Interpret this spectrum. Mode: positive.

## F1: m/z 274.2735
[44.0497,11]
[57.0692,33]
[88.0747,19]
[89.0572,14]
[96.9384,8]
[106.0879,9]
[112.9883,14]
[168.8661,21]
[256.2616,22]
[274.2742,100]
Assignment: Composition C16H36NO2+; not identified further.

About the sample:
Source: Homo sapiens
Mass spectrometer: 6545 Q-TOF LC/MS
Title: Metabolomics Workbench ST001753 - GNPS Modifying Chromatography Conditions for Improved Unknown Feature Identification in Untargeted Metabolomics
